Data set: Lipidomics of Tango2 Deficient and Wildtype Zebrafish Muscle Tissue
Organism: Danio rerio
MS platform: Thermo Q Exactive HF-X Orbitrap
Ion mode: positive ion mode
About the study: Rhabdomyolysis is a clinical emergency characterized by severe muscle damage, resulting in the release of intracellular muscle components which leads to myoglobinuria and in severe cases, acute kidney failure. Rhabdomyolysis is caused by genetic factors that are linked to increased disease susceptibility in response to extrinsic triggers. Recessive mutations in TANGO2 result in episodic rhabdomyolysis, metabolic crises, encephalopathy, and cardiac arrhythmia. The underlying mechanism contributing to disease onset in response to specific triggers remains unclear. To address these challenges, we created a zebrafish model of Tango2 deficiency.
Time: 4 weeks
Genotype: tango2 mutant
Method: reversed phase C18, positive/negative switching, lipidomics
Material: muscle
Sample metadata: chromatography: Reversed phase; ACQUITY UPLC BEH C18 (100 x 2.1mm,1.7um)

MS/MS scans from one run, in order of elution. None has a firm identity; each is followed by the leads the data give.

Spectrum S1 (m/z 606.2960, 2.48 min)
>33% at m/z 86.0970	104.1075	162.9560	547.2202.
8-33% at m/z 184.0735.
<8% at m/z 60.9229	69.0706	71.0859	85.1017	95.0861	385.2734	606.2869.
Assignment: Likely the lipid LPC 22:6 (C30H50NO7P, [M+K]+). This ion alone may not settle the call. Confidence 0.78.
Peak formulas, by exact mass: 86.0970 C5H12N+; 95.0861 C7H11+; 104.1075 C5H14NO+; 162.9560 C2H5KO4P+

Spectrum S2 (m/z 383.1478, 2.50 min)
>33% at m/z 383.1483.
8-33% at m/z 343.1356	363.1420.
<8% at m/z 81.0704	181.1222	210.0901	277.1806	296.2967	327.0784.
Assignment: Precursor loses HF to 363.1420. By mass alone: 81.0704 C6H9+.

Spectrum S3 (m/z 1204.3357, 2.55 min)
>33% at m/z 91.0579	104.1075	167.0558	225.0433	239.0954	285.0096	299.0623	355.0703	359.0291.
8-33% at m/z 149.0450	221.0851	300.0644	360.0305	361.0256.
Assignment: By mass alone: 104.1075 C5H14NO+.

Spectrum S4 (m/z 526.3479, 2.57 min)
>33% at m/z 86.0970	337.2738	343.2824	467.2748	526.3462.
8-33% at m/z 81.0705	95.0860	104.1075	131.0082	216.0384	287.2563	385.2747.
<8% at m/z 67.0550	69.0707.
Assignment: Precursor loses C3H9N to 467.2748. By mass alone: 104.1075 C5H14NO+, 95.0860 C7H11+, 86.0970 C5H12N+, 81.0705 C6H9+, 69.0707 C5H9+, 67.0550 C5H7+.

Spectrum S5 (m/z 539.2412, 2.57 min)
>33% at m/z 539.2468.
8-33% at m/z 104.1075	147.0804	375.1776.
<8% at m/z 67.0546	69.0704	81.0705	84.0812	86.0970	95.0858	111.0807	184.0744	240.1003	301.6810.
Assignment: By mass alone: 111.0807 C7H11O+, 104.1075 C5H14NO+, 95.0858 C7H11+, 86.0970 C5H12N+, 84.0812 C5H10N+, 81.0705 C6H9+, 69.0704 C5H9+, 67.0546 C5H7+.

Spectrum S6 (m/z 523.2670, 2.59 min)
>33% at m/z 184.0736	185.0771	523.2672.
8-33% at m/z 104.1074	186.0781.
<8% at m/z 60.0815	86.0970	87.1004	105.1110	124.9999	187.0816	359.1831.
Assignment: By mass alone: 104.1074 C5H14NO+, 86.0970 C5H12N+.

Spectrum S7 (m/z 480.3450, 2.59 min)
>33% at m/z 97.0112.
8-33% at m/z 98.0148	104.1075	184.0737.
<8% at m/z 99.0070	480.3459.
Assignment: Best ion formula, uncertain: C24H51NO6P+. Much of the strong signal is not assigned to this ion. The spectrum may be mixed.

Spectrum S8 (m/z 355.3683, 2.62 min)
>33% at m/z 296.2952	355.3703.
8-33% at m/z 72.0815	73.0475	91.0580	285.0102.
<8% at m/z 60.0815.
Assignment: Likely formula C22H47N2O ([M]+, ion C22H47N2O+). Confidence 0.73.
Peak formulas, by exact mass: 72.0815 C4H10N+; 296.2952 C19H38NO+; 355.3703 precursor

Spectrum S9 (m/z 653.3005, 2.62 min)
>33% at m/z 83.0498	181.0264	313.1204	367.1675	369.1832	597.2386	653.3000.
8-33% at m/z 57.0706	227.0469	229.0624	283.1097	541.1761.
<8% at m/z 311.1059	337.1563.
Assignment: Best ion formula, uncertain: C33H51O9P2+. Confidence 0.58.
Peak formulas, by exact mass: 57.0706 C4H9+; 83.0498 C5H7O+; 181.0264 C5H10O5P+; 227.0469 C10H12O4P+; 283.1097 C14H20O4P+; 311.1059 C15H20O5P+; 313.1204 C15H22O5P+; 337.1563 C11H31O7P2+; 369.1832 C19H30O5P+; 541.1761 C25H35O9P2+; 597.2386 C29H43O9P2+; 653.3000 precursor

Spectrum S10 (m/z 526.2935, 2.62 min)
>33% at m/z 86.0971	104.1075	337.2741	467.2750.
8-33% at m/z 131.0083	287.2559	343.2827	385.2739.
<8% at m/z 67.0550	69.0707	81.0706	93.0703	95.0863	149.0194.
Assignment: Likely formula C27H44NO7P ([M+H]+, ion C27H45NO7P+). The spectrum may be mixed.

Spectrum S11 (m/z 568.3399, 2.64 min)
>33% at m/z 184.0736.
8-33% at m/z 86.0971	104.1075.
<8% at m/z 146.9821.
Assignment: Likely the lipid LPC 22:6 (C30H50NO7P, [M+H]+). Confidence 0.84.
Peak formulas, by exact mass: 86.0971 C5H12N+; 104.1075 C5H14NO+; 184.0736 C5H15NO4P+

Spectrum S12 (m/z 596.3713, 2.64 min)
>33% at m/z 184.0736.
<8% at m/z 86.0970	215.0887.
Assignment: Tentatively the lipid LPC 24:6 (C32H54NO7P, [M+H]+). Confidence 0.56.
Peak formulas, by exact mass: 86.0970 C5H12N+; 184.0736 C5H15NO4P+

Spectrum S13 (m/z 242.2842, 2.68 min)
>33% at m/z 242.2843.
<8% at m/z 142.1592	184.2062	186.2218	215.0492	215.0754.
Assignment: [M]+ of C16H36N, probably Tetrabutylammonium, CCCC[N+](CCCC)(CCCC)CCCC. Confidence 0.75.
Peak formulas, by exact mass: 142.1592 C9H20N+; 184.2062 C12H26N+; 186.2218 C12H28N+; 242.2843 precursor
Chance of each structure for C16H36N [M]+: Tetrabutylammonium, CCCC[N+](CCCC)(CCCC)CCCC 0.75; other 0.25

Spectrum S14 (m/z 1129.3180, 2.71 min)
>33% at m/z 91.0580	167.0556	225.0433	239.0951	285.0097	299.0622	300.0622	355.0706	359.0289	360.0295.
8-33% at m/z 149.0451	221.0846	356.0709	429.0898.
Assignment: By mass alone: 149.0451 C5H9O5+.

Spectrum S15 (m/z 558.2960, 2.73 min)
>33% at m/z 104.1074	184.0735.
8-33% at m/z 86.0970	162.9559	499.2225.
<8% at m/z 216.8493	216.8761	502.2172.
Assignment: Likely the lipid LPC 18:2 (C26H50NO7P, [M+K]+). Confidence 0.78.
Peak formulas, by exact mass: 86.0970 C5H12N+; 104.1074 C5H14NO+; 162.9559 C2H5KO4P+

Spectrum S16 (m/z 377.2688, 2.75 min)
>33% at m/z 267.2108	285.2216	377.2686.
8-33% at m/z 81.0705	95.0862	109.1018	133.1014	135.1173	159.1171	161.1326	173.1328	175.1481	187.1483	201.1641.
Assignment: Likely the lipid MG 20:5 (C23H36O4, [M+H]+). Confidence 0.80.
Peak formulas, by exact mass: 81.0705 C6H9+; 95.0862 C7H11+; 109.1018 C8H13+; 133.1014 C10H13+; 135.1173 C10H15+; 159.1171 C12H15+; 161.1326 C12H17+; 173.1328 C13H17+; 175.1481 C13H19+; 187.1483 C14H19+; 201.1641 C15H21+; 285.2216 C20H29O+; 377.2686 precursor

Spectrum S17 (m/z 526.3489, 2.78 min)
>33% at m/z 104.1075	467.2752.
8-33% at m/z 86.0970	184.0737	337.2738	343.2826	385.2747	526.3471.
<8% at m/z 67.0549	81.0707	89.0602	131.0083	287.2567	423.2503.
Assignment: Tentatively the lipid LPC 17:0;O (C25H52NO8P, [M+H]+). This scan alone may not settle the call. Confidence 0.79.
Peak formulas, by exact mass: 67.0549 C5H7+; 86.0970 C5H12N+; 89.0602 C4H9O2+; 104.1075 C5H14NO+; 184.0737 C5H15NO4P+; 526.3471 precursor

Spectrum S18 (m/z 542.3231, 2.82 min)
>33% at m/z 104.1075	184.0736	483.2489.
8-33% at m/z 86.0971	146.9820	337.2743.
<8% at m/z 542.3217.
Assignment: Best ion formula, uncertain: C26H50NNaO7P+. Confidence 0.87.
Peak formulas, by exact mass: 86.0971 C5H12N+; 104.1075 C5H14NO+; 146.9820 C2H5NaO4P+; 337.2743 C21H37O3+; 483.2489 C23H41NaO7P+; 542.3217 precursor

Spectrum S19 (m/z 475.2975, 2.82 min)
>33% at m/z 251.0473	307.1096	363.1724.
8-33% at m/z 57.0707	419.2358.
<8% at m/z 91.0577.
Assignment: Tentatively bis(2,4-ditert-butylphenyl) hydrogen phosphate, CC(C)(C)c1ccc(OP(=O)(O)Oc2ccc(C(C)(C)C)cc2C(C)(C)C)c(C(C)(C)C)c1 (C28H43O4P, [M+H]+). Confidence 0.59.
Peak formulas, by exact mass: 57.0707 C4H9+; 251.0473 C12H12O4P+; 307.1096 C16H20O4P+; 363.1724 C20H28O4P+; 419.2358 C24H36O4P+
Chance of each structure for C28H43O4P [M+H]+: bis(2,4-ditert-butylphenyl) hydrogen phosphate, CC(C)(C)c1ccc(OP(=O)(O)Oc2ccc(C(C)(C)C)cc2C(C)(C)C)c(C(C)(C)C)c1 0.59; other 0.41

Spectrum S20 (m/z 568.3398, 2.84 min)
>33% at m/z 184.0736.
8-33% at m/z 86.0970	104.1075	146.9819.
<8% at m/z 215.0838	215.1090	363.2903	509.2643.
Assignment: Likely the lipid LPC 22:6 (C30H50NO7P, [M+H]+). Confidence 0.83.
Peak formulas, by exact mass: 86.0970 C5H12N+; 104.1075 C5H14NO+; 184.0736 C5H15NO4P+; 215.0838 C10H16O3P+

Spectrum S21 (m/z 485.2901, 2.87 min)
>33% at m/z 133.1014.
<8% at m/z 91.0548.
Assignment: [M+H]+ of C29H40O6, probably CCCc1ccc(C2OC(C(O)CO)C3OC(c4ccc(CCC)cc4)OC(CCC)C3O2)cc1. Class: Benzene and substituted derivatives. Confidence 0.82.
Peak formulas, by exact mass: 91.0548 C7H7+ benzyl/tropylium; 133.1014 C10H13+
Chance of each structure for C29H40O6 [M+H]+: CCCc1ccc(C2OC(C(O)CO)C3OC(c4ccc(CCC)cc4)OC(CCC)C3O2)cc1 0.82; other 0.18

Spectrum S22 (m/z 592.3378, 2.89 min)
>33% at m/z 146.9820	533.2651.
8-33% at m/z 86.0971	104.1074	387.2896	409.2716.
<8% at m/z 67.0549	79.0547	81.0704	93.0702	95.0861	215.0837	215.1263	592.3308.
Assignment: Likely the lipid LPC 22:5 (C30H52NO7P, [M+Na]+). Confidence 0.80.
Peak formulas, by exact mass: 67.0549 C5H7+; 81.0704 C6H9+; 86.0971 C5H12N+; 93.0702 C7H9+; 104.1074 C5H14NO+; 146.9820 C2H5NaO4P+; 215.1263 C9H20NaO4+; 387.2896 C23H40NaO3+; 409.2716 C25H38NaO3+; 533.2651 C27H43NaO7P+

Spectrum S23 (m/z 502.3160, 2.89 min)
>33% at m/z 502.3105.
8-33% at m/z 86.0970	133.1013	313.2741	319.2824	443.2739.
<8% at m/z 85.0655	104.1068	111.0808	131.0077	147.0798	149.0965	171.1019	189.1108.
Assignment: By mass alone: 149.0965 C10H13O+, 133.1013 C10H13+, 111.0808 C7H11O+, 86.0970 C5H12N+, 85.0655 C5H9O+.

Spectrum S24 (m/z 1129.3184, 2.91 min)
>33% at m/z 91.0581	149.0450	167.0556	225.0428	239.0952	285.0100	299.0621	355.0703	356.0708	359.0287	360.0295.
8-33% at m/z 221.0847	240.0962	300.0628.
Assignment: By mass alone: 149.0450 C5H9O5+.

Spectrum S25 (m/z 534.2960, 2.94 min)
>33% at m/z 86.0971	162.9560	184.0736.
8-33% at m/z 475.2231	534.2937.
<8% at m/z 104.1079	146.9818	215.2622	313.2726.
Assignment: Tentatively the lipid LPC 16:0 (C24H50NO7P, [M+K]+). Confidence 0.62.
Peak formulas, by exact mass: 86.0971 C5H12N+; 104.1079 C5H14NO+; 162.9560 C2H5KO4P+; 475.2231 C21H41KO7P+; 534.2937 precursor

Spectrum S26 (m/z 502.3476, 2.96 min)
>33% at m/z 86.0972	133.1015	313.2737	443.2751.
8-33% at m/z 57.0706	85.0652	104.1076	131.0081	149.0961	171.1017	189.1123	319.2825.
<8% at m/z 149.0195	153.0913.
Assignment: Precursor loses C3H9N to 443.2751. By mass alone: 133.1015 C10H13+, 104.1076 C5H14NO+, 86.0972 C5H12N+, 85.0652 C5H9O+, 57.0706 C4H9+. The spectrum may be mixed.

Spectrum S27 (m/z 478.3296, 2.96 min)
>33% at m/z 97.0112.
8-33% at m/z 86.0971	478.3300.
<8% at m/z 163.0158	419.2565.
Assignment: The ion is C24H49NO6P+. This ion alone may not settle the call. Much of the strong signal is not assigned to this ion.

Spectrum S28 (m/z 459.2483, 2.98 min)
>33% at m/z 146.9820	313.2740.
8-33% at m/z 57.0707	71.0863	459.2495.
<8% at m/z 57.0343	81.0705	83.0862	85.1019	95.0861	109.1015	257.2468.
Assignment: Best ion formula, uncertain: C21H41NaO7P+. Class: Glycerophospholipids. Confidence 0.59.
Peak formulas, by exact mass: 57.0707 C4H9+; 71.0863 C5H11+; 85.1019 C6H13+; 95.0861 C7H11+; 109.1015 C8H13+; 146.9820 C2H5NaO4P+; 313.2740 C19H37O3+; 459.2495 precursor
Chance of each structure for C21H41O7P [M+Na]+: CCCCCCCCCCCCCCCC(=O)OCC(O)COP1(=O)OCCO1 (in silico) 0.12; other 0.88

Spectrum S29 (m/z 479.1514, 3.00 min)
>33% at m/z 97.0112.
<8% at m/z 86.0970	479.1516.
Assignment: Formula candidates: C26H24N4NaO2S+, score 0.12.
